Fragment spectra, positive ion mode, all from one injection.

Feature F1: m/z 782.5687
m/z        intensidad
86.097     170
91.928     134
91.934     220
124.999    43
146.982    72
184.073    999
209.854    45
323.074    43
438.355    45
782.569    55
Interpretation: The ion is C42H82NNaO8P+. A better scan would help confirm this. Confidence 0.92. Retention time: 17.7 min.
Peak assignments: m/z 782.569 C42H82NNaO8P+ (precursor) | m/z 146.982 C2H5NaO4P+ | m/z 86.097 C5H12N+

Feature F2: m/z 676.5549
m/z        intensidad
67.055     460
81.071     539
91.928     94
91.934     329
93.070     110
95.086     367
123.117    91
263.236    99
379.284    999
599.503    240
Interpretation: Likely formula C41H70O6 ([M+NH4]+, ion C41H74NO6+). Class: Glycerolipids. Confidence 0.89. Retention time: 13.5 min.
Peak assignments: m/z 599.503 C39H67O4+ loss of C2H7NO2 | m/z 379.284 C23H39O4+ | m/z 263.236 C18H31O+ | m/z 123.117 C9H15+ | m/z 95.086 C7H11+ | m/z 93.070 C7H9+ | m/z 81.071 C6H9+ | m/z 67.055 C5H7+

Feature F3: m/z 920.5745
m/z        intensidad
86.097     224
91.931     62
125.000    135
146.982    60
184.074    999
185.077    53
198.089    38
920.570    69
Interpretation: Ion formula probably C50H83NO12P+. Class: Glycerophospholipids. Confidence 0.61. Retention time: 11.3 min.
Candidates, with the chance of each: CCC=CCC=CCC=CCC=CCC=CCC=CCCC(=O)OCC(COP(=O)(O)OCC[N+](C)(C)C)OC(=O)CCCC=CCC1C(O)CC(O)OC1C=CC(O)CCCCC as [M+H]+: 5% | CCC=CCC=CCC=CCC=CCC=CCC=CCCC(=O)OCC(COP(=O)(O)OCC[N+](C)(C)C)OC(=O)CCCCC(=O)CC1C(O)CC(O)C1C=CC(O)CCCCC as [M+H]+: 4% | CCC=CCC=CCC=CCC=CCC=CCC=CCCC(=O)OC(COC(=O)CCCC=CCC1C(O)CC(O)OC1C=CC(O)CCCCC)COP(=O)([O-])OCC[N+](C)(C)C as [M+H]+: 3% | other: 88%
Peak assignments: m/z 920.570 C50H83NO12P+ (precursor) | m/z 184.074 C5H15NO4P+ | m/z 125.000 C2H6O4P+ | m/z 86.097 C5H12N+

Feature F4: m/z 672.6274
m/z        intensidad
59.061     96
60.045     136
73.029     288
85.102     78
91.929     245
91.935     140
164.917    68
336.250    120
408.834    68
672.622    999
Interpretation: The ion is C42H83NNaO3+. This ion alone may not settle the call. Retention time: 15.1 min.

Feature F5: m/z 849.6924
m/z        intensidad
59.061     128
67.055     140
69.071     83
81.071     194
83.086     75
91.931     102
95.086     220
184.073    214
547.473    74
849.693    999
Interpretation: By mass alone: 83.086 C6H11+, 81.071 C6H9+, 69.071 C5H9+, 67.055 C5H7+, 59.061 C2H7N2+. Retention time: 15.7 min.

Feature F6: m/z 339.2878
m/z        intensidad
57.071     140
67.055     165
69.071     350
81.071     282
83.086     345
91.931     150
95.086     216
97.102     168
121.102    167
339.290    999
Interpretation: The ion is C21H39O3+. Class: Glycerolipids. A better scan would help confirm this. Confidence 0.95. Retention time: 14.0 min.
Peak assignments: m/z 339.290 C21H39O3+ (precursor) | m/z 121.102 C9H13+ | m/z 97.102 C7H13+ | m/z 95.086 C7H11+ | m/z 83.086 C6H11+ | m/z 81.071 C6H9+ | m/z 69.071 C5H9+ | m/z 67.055 C5H7+ | m/z 57.071 C4H9+

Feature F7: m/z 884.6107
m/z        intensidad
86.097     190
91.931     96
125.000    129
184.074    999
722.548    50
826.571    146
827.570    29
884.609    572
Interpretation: Ion formula probably C48H87NO11P+. A better scan would help confirm this. Confidence 0.57. Retention time: 12.1 min.
Peak assignments: m/z 884.609 C48H87NO11P+ (precursor) | m/z 826.571 C45H81NO10P+ loss of C3H6O | m/z 184.074 C5H15NO4P+ | m/z 125.000 C2H6O4P+ | m/z 86.097 C5H12N+

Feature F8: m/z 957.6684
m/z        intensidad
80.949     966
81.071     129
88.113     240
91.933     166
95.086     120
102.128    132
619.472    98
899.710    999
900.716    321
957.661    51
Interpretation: By mass alone: 102.128 C6H16N+, 95.086 C7H11+, 88.113 C5H14N+, 81.071 C6H9+. Retention time: 15.6 min.

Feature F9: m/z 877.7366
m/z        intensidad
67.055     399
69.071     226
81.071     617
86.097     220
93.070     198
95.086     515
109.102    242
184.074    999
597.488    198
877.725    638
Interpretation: By mass alone: 95.086 C7H11+, 86.097 C5H12N+, 81.071 C6H9+, 69.071 C5H9+, 67.055 C5H7+. Retention time: 15.6 min.

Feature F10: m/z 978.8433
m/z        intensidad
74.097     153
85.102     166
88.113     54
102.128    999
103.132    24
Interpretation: Ion formula probably C63H112NO6+. Confidence 0.64. Retention time: 15.7 min.
Peak assignments: m/z 85.102 C6H13+

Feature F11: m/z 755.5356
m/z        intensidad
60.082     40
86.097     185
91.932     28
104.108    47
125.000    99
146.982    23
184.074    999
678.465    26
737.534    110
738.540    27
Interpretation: Neutral losses: H2O to 737.534. By mass alone: 86.097 C5H12N+. Retention time: 13.2 min.

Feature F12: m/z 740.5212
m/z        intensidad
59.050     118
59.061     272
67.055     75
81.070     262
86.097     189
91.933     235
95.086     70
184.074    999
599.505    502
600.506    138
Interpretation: The ion is C41H75NO8P+. Class: Glycerophospholipids. A better scan would help confirm this. Confidence 0.93. Retention time: 12.1 min.
Peak assignments: m/z 599.505 C39H67O4+ | m/z 184.074 C5H15NO4P+ | m/z 95.086 C7H11+ | m/z 86.097 C5H12N+ | m/z 81.070 C6H9+ | m/z 67.055 C5H7+ | m/z 59.050 C3H7O+

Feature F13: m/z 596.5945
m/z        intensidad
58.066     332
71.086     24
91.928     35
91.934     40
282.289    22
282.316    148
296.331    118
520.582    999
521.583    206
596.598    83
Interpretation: Ion formula probably C38H78NO3+. Confidence 0.67. Retention time: 16.3 min.
Peak assignments: m/z 596.598 C38H78NO3+ (precursor) | m/z 520.582 C36H74N+ loss of C2H4O3 | m/z 296.331 C20H42N+ | m/z 282.316 C19H40N+ | m/z 58.066 C3H8N+

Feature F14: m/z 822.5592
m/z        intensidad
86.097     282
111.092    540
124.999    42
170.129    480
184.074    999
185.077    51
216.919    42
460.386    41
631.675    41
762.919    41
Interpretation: Likely formula C46H80NO9P ([M+H]+, ion C46H81NO9P+). Confidence 0.74. Retention time: 9.1 min.
Peak assignments: m/z 184.074 C5H15NO4P+ | m/z 124.999 C2H6O4P+ | m/z 86.097 C5H12N+

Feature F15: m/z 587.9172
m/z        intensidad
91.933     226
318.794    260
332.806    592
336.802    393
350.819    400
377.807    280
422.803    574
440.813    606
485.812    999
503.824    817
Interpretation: Likely inorganic or metal-containing ion. Confidence 0.80. Retention time: 18.1 min.

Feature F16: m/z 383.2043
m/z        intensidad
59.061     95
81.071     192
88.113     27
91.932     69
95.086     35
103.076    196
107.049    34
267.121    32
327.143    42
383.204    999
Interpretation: Likely Tributyl citrate, CCCCOC(=O)CC(O)(CC(=O)OCCCC)C(=O)OCCCC (C18H32O7, [M+Na]+). A better scan would help confirm this. Confidence 0.74. Retention time: 13.9 min.
Candidates for C18H32O7 [M+Na]+, with the chance of each: Tributyl citrate, CCCCOC(=O)CC(O)(CC(=O)OCCCC)C(=O)OCCCC: 74% | other: 26%
Peak assignments: m/z 383.204 C18H32NaO7+ (precursor) | m/z 327.143 C14H24NaO7+ loss of C4H8 | m/z 267.121 C12H20NaO5+ | m/z 107.049 C7H7O+ | m/z 103.076 C5H11O2+ from *C(=O)OCCCC | m/z 95.086 C7H11+ | m/z 81.071 C6H9+

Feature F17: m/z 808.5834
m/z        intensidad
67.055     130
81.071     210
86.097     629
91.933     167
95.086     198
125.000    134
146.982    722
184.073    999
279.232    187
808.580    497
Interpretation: Ion formula probably C44H84NNaO8P+. Class: Glycerophospholipids. Confidence 0.80. Retention time: 14.9 min.
Peak assignments: m/z 808.580 C44H84NNaO8P+ (precursor) | m/z 146.982 C2H5NaO4P+ | m/z 95.086 C7H11+ | m/z 86.097 C5H12N+ | m/z 81.071 C6H9+ | m/z 67.055 C5H7+

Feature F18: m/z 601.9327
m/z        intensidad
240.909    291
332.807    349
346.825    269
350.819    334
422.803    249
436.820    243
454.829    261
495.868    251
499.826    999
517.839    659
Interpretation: Likely inorganic or metal-containing ion. Confidence 0.80. Retention time: 17.8 min.

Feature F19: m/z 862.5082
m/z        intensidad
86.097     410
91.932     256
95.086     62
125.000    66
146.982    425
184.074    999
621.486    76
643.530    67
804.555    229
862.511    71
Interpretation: By mass alone: 86.097 C5H12N+. Retention time: 11.7 min.

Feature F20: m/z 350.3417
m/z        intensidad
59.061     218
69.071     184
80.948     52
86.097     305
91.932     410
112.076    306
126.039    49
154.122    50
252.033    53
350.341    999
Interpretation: Ion formula probably C23H44NO+. Class: Piperidines. Confidence 0.87. Retention time: 11.9 min.
Peak assignments: m/z 350.341 C23H44NO+ (precursor) | m/z 154.122 C9H16NO+ | m/z 112.076 C6H10NO+ | m/z 86.097 C5H12N+ | m/z 69.071 C5H9+

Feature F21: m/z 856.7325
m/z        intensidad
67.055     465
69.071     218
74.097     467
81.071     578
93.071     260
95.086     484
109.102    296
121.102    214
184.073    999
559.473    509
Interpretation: By mass alone: 93.071 C7H9+, 81.071 C6H9+, 74.097 C4H12N+, 69.071 C5H9+, 67.055 C5H7+. Retention time: 15.6 min.

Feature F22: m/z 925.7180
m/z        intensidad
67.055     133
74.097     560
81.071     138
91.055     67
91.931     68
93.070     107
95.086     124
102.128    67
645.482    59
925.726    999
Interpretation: The ion is C59H98NaO6+. Retention time: 15.6 min.

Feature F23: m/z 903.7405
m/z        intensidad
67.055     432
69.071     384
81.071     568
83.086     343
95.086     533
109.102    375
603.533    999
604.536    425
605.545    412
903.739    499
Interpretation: Likely formula C57H100O6 ([M+Na]+, ion C57H100NaO6+). Class: Glycerolipids. Confidence 0.74. Retention time: 17.6 min.
Peak assignments: m/z 903.739 C57H100NaO6+ (precursor) | m/z 605.545 C37H74NaO4+ | m/z 109.102 C8H13+ | m/z 95.086 C7H11+ | m/z 83.086 C6H11+ | m/z 81.071 C6H9+ | m/z 69.071 C5H9+ | m/z 67.055 C5H7+

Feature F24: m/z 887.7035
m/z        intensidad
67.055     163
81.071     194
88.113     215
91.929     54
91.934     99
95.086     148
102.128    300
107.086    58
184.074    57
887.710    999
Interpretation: Ion formula probably C56H96NaO6+. This ion alone may not settle the call. Confidence 0.82. Retention time: 15.7 min.
Peak assignments: m/z 887.710 C56H96NaO6+ (precursor) | m/z 107.086 C8H11+ | m/z 95.086 C7H11+ | m/z 81.071 C6H9+ | m/z 67.055 C5H7+

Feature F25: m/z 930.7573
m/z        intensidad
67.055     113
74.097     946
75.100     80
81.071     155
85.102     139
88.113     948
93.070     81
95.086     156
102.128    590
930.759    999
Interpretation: Ion formula probably C59H102NaO6+. The selected precursor is its M+1 isotope peak. Retention time: 16.2 min.

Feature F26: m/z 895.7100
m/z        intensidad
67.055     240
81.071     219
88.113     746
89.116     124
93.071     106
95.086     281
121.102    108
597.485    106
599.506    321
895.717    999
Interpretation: By mass alone: 95.086 C7H11+, 93.071 C7H9+, 88.113 C5H14N+, 81.071 C6H9+, 67.055 C5H7+. Retention time: 16.4 min.

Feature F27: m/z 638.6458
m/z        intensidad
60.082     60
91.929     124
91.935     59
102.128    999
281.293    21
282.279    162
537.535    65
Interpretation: Formula candidates: C41H84NO3+ (50% of fragment height). The first would be C41H83NO3 as [M+H]+. Under C41H84NO3+: fragments: 282.279 C18H36NO+, 102.128 C6H16N+, 60.082 C3H10N+. Retention time: 13.2 min.

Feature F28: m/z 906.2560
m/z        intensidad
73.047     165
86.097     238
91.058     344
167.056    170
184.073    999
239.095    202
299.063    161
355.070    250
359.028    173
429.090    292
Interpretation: Likely siloxane background ion. A better scan would help confirm this. Confidence 0.93. Retention time: 14.5 min.

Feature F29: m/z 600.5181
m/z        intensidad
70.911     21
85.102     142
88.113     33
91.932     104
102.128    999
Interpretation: By mass alone: 102.128 C6H16N+, 85.102 C6H13+. Formula candidates: C35H70NO6+ (72% of fragment height). Retention time: 10.5 min.

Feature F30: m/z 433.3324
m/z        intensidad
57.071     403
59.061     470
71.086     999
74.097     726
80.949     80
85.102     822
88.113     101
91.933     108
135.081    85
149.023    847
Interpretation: Likely formula C27H44O4 ([M+H]+, ion C27H45O4+). Confidence 0.70. Retention time: 17.5 min.
Peak assignments: m/z 149.023 C8H5O3+ | m/z 135.081 C9H11O+ | m/z 85.102 C6H13+ | m/z 71.086 C5H11+ | m/z 57.071 C4H9+

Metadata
Species: Homo sapiens
Instrument: Q-Exactive
Preparation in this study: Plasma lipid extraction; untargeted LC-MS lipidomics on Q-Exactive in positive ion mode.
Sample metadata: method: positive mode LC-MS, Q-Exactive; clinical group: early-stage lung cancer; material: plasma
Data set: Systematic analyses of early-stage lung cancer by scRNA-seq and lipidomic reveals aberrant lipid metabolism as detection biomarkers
